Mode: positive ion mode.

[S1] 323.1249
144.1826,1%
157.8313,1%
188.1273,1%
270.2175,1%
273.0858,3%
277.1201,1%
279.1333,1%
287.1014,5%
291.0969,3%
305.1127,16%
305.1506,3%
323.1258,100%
Mass differences fit H2O to 305.1127, CH4O to 291.0969. Formula: undetermined. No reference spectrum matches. RT 157 s.

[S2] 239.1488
89.0593,100% = C4H9O2+
107.0699,11% = C4H11O3+
130.0859,3%
133.0856,69% = C6H13O3+
151.0962,8% = C6H15O4+ (loss of C4H8O2)
155.1174,2%
177.1122,7% = C8H17O4+ (loss of C2H6O2)
180.1376,2%
193.0981,3%
195.1234,5%
211.1104,3%
221.0934,6%
221.1286,5%
222.0737,2%
222.1112,2%
Likely pentaethylene glycol, OCCOCCOCCOCCOCCO (C10H22O6, [M+H]+). Confidence 0.83. RT 148 s.
Structure candidates for C10H22O6 [M+H]+, most likely first: pentaethylene glycol, OCCOCCOCCOCCOCCO (0.83); something else (0.17)

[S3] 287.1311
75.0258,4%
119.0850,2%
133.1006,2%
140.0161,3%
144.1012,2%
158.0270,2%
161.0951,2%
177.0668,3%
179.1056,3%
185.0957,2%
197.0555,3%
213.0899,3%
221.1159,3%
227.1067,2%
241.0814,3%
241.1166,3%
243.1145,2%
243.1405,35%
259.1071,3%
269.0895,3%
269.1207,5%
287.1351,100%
Mass differences fit H2O to 269.1207, CO2 to 243.1405. Small ions: 119.0850 C9H11+. Candidate ion formulas, none certain: C14H23O4S+ 0.40. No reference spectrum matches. RT 143 s.

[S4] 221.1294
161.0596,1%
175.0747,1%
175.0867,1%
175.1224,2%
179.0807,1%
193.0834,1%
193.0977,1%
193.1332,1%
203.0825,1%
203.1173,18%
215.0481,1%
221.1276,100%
Mass differences fit H2O to 203.1173, CH2O2 to 175.1224. Formula: undetermined. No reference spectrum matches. RT 142 s.

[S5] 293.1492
231.1116,1% = C13H15N2O2+ (loss of C2H6O2)
231.1475,1% = C14H19N2O+ (loss of CH2O3)
247.1104,1%
247.1430,1% = C14H19N2O2+ (loss of CH2O2)
249.1585,1% = C14H21N2O2+ (loss of CO2)
261.1224,1% = C14H17N2O3+ (loss of CH4O)
265.1537,1% = C14H21N2O3+ (loss of CO)
275.1037,2%
275.1385,12% = C15H19N2O3+ (loss of H2O)
293.1499,100% = precursor
[M+H]+ of C15H20N2O4; best candidate, uncertain: Epiderstatin, CC1CC(C)C(O)=NC1=CC(=O)CC1CC(=O)N=C(O)C1. Confidence 0.56. RT 163 s.
Structure candidates for C15H20N2O4 [M+H]+, most likely first: Epiderstatin, CC1CC(C)C(O)=NC1=CC(=O)CC1CC(=O)N=C(O)C1 (0.56); CC1(C)CC(=N)C(=C(O)CC2CC(=O)NC(=O)C2)C(=O)C1 (0.03); something else (0.41)

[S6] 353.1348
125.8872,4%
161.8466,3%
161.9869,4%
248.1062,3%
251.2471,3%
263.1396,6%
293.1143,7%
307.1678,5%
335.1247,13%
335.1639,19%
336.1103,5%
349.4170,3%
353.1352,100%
Ion formula probably C19H22NaO5+. A better scan would help confirm this. RT 159 s.

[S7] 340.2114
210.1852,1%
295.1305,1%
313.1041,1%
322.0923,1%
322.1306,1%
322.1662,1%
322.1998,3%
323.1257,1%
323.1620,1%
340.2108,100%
Ion formula probably C18H30NO5+. This spectrum alone may not be enough to confirm it. RT 153 s.

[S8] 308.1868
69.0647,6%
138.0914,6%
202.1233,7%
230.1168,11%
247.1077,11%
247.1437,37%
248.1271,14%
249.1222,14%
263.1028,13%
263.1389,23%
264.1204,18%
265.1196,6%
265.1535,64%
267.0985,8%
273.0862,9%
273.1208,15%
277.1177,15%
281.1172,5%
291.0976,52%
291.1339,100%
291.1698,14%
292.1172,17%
Likely metal adduct ion. Confidence 0.80. RT 177 s.

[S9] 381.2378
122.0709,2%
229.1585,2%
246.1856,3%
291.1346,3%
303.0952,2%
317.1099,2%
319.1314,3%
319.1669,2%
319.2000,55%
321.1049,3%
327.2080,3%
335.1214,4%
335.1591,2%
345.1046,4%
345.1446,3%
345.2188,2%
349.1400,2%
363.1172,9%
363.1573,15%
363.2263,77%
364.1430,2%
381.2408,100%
Mass differences fit H2O to 363.2263. Candidate ion formulas, none certain: C20H33N2O5+ 0.92. Top candidate: [M+H]+ of C20H32N2O5. Assuming C20H33N2O5+: peaks explained: 363.2263 C20H31N2O4+, 319.2000 C18H27N2O3+. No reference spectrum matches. RT 177 s.

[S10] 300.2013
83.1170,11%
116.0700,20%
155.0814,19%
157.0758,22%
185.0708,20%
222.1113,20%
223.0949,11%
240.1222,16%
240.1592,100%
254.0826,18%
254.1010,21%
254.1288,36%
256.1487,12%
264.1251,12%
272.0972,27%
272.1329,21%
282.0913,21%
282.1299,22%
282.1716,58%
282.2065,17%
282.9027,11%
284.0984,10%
Ion formula probably C12H30NO7+. A better scan would help confirm this. RT 171 s.

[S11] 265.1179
72.0805,2% = C4H10N+
203.1176,1%
219.1140,3%
220.0961,1%
221.1282,2% = C12H17N2O2+ (loss of CO2)
229.0973,3%
237.0911,1%
237.1234,5% = C12H17N2O3+ (loss of CO)
247.0758,1%
247.1075,39% = C13H15N2O3+ (loss of H2O)
247.1427,13%
248.0916,2% = C13H14NO4+ (loss of NH3)
248.1278,1%
265.1186,100% = precursor
Likely formula C13H16N2O4 ([M+H]+, ion C13H17N2O4+). Confidence 0.73. RT 154 s.

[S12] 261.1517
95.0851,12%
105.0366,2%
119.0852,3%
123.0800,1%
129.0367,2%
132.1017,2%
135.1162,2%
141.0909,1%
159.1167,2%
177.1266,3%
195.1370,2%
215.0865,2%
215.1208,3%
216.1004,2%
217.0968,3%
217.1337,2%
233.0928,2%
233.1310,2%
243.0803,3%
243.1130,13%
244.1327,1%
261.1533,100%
Small ions: 141.0909 C8H13O2+, 132.1017 C6H14NO2+, 95.0851 C7H11+. Formula: undetermined. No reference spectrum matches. RT 145 s.

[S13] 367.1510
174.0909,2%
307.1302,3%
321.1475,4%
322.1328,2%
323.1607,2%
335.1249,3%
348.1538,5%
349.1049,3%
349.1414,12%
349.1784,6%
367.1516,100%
Ion formula probably C20H24NaO5+. RT 158 s.

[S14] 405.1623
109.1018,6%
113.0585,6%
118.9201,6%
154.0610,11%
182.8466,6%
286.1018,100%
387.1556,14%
Small ions: 154.0610 C6H8N3O2+. Candidate ion formulas, none certain: C16H21N8O5+ 0.10. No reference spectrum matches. RT 172 s.

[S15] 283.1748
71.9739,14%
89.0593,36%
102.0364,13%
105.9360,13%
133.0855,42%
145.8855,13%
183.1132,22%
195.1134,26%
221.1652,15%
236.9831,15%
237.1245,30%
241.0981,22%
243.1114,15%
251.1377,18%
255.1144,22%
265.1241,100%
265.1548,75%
Small ions: 133.0855 C6H13O3+, 89.0593 C4H9O2+. Formula: undetermined. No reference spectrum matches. RT 171 s.

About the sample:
Source given for the study: environmental samples
Mass spectrometer: LTQ Orbitrap Elite
Extract: PPL solid-phase extraction
Method: positive mode DDA LC-MS/MS, LTQ Orbitrap Elite
Setting: coastal pier, diel sampling
Material: seawater dissolved organic matter
Study: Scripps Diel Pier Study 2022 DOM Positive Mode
Tags: DOM, Non-targeted LC-MS/MS, marine, diel
